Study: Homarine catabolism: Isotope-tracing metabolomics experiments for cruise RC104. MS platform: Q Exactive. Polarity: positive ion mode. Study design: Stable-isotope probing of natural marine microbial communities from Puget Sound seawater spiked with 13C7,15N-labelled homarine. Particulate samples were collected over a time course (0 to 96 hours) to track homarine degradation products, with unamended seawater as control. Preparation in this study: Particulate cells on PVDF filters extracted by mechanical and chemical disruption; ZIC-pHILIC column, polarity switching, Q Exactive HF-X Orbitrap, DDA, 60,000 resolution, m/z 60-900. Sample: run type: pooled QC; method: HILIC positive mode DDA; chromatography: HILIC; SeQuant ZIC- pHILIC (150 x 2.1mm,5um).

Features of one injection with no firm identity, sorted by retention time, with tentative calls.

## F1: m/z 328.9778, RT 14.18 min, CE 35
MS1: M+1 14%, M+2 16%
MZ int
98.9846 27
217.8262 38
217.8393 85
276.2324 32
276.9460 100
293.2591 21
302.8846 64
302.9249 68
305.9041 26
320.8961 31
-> Reads as inorganic or metal-containing ion.

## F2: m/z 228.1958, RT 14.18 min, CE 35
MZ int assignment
71.0500 25 C4H7O+ loss of C9H19NO
81.0706 20 C6H9+ loss of C7H17NO2
83.0863 17 C6H11+ loss of C7H15NO2
95.0497 34 C6H7O+ loss of C7H19NO
95.0862 57 C7H11+ loss of C6H15NO2
109.1017 33 C8H13+ loss of C5H13NO2
141.0006 100
170.0273 63
175.1485 22 C13H19+ loss of 2 H2O + NH3
228.1963 16 C13H26NO2+ (precursor)
-> Composition C13H26NO2+; not identified further. The spectrum may be mixed.

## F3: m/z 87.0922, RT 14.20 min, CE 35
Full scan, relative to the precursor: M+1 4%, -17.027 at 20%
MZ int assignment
70.0659 100 C4H8N+ loss of NH3
87.0923 23 C4H11N2+ (precursor)
-> Ion C4H11N2+, likely [M+H]+ of C4H10N2; structure open.
Ranked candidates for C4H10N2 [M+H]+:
- 11% 2-methylprop-1-ene-1,1-diamine, CC(C)=C(N)N
- 4% 1-imino-2-methylpropan-2-amine, CC(C)(N)C=N
- 4% but-3-ene-1,1-diamine, C=CCC(N)N
- 4% 2-(methylideneamino)propan-2-amine, C=NC(C)(C)N
- 3% pyrrolidin-3-amine, NC1CCNC1
- 74% something else

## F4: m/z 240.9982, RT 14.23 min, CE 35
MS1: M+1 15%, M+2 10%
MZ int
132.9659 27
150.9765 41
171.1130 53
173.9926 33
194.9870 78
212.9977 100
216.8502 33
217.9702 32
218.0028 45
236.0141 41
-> No annotation.

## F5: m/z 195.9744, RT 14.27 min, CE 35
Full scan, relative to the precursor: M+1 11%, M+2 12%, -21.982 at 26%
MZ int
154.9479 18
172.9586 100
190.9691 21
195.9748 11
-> Reads as inorganic or metal-containing ion.

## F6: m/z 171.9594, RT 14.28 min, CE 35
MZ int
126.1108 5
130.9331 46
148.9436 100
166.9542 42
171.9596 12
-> Reads as inorganic or metal-containing ion.

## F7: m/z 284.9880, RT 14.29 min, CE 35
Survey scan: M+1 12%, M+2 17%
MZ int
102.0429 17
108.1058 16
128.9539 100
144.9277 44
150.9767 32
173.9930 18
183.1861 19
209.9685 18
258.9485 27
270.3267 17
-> Reads as inorganic or metal-containing ion. This scan alone may not settle the call.

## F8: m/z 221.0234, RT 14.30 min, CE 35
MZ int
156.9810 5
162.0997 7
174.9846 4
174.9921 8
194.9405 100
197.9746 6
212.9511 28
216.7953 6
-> Reads as inorganic or metal-containing ion. The spectrum may be mixed.

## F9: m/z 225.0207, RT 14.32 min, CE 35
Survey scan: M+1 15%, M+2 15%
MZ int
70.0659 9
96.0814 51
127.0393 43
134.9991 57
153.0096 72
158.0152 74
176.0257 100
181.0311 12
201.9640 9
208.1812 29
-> Precursor loses CO2 to 181.0311. By mass alone: 127.0393 C6H7O3+.

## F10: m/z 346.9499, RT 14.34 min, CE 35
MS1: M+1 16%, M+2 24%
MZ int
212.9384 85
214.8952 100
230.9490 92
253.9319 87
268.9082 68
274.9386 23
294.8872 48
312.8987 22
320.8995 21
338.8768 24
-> Reads as inorganic or metal-containing ion.

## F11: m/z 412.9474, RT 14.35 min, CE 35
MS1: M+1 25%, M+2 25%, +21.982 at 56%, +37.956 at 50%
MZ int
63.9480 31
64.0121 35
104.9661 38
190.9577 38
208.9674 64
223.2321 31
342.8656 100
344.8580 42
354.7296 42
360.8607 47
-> Reads as inorganic or metal-containing ion.

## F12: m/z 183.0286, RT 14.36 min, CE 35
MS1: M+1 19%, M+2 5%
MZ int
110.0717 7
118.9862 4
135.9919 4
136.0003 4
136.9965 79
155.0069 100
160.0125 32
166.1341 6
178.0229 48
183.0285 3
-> No annotation.

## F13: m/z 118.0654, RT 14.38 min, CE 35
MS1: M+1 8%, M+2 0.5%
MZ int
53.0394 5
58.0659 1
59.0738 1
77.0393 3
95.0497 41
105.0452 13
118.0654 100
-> Best ion formula, uncertain: C8H8N+.

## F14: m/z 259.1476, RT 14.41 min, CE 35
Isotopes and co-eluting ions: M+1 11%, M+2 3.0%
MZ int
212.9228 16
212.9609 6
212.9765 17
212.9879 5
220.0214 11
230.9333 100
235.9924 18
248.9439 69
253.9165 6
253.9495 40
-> Reads as inorganic or metal-containing ion.

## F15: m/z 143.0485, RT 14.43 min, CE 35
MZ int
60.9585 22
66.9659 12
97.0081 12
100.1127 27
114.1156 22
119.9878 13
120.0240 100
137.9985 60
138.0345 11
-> Unassigned. The spectrum may be mixed.

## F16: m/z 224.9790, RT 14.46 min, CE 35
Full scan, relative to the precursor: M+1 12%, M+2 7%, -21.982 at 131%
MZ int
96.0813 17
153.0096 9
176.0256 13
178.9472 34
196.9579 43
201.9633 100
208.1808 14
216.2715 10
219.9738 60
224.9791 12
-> Unknown.

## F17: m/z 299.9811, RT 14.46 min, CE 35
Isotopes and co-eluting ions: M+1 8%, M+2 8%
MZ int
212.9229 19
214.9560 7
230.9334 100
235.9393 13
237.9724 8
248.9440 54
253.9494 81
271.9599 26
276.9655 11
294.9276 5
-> Reads as inorganic or metal-containing ion.

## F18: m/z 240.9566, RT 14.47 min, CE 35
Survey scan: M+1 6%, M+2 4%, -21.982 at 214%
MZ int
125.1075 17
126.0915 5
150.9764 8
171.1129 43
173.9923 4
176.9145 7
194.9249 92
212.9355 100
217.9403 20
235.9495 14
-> Reads as inorganic or metal-containing ion.

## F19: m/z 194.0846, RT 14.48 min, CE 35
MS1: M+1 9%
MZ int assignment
58.0659 8 C3H8N+ loss of C4H8O3S
71.0737 6
72.0815 64 C4H10N+ loss of C3H6O3S
107.0495 2
123.0113 22 C3H7O3S+ loss of C4H9N
135.0442 29
141.0216 3
147.0805 5
194.0847 100 C7H16NO3S+ (precursor)
-> Best ion formula, uncertain: C7H16NO3S+.

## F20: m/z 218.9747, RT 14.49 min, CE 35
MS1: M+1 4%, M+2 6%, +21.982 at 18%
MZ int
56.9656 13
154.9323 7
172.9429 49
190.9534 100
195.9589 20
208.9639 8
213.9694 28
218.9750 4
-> Reads as inorganic or metal-containing ion.

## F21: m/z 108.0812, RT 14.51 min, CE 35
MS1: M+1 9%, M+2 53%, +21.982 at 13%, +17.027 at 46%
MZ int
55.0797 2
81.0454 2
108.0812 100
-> Best ion formula, uncertain: C7H10N+. May be an in-source fragment.

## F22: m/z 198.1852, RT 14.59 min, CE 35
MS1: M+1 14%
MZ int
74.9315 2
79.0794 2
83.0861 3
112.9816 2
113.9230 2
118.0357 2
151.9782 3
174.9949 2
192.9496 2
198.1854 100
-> Composition C12H24NO+; not identified further. This scan alone may not settle the call.

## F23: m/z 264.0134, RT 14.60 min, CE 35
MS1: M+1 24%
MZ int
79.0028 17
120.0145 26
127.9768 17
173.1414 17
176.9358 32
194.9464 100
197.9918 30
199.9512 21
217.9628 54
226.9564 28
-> Reads as inorganic or metal-containing ion.

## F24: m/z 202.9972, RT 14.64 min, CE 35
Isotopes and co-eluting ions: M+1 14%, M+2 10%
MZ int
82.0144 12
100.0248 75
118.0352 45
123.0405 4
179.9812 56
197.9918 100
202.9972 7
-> Likely magnesium adduct ion: MgC4H7N2O4S+.

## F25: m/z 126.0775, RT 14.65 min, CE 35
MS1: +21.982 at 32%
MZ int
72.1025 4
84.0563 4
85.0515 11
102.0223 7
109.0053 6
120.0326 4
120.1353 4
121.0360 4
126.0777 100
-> Best ion formula, uncertain: C4H8N5+.

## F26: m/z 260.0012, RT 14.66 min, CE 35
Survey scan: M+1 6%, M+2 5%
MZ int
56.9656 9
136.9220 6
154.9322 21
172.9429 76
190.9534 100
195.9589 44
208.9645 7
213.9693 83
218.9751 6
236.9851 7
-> Reads as inorganic or metal-containing ion.

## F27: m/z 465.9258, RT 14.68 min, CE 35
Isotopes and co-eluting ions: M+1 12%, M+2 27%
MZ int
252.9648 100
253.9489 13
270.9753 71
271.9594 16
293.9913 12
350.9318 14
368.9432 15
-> Reads as inorganic or metal-containing ion.

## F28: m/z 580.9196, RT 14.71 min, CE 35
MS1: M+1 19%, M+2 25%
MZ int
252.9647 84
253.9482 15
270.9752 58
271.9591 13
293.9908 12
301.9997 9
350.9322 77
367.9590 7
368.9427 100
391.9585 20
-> Reads as inorganic or metal-containing ion.

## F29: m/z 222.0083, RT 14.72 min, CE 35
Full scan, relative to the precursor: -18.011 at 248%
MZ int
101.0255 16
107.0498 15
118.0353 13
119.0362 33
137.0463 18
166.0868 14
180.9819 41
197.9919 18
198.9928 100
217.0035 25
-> Likely iron adduct ion: FeC8H10N2O2+.

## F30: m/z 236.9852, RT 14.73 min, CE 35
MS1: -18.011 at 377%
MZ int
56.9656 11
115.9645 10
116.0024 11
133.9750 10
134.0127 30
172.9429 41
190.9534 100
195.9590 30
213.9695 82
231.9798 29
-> Reads as inorganic or metal-containing ion.

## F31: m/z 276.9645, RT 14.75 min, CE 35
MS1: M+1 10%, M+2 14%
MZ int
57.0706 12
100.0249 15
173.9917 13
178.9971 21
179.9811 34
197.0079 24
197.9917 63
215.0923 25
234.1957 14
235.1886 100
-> Precursor loses SO3 to 197.0079. By mass alone: 57.0706 C4H9+.

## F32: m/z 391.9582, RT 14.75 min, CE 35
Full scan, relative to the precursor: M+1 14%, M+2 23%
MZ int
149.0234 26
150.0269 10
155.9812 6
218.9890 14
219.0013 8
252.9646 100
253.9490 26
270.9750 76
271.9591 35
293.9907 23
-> Reads as inorganic or metal-containing ion.

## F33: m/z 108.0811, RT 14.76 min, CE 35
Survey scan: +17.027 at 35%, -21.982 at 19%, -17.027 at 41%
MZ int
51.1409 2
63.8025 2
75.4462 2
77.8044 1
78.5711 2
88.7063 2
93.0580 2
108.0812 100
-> Best ion formula, uncertain: C7H10N+. May be an in-source fragment.

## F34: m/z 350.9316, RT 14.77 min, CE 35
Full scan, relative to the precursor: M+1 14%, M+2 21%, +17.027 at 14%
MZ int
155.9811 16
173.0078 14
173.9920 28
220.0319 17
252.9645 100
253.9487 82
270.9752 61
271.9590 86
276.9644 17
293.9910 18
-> Reads as inorganic or metal-containing ion.
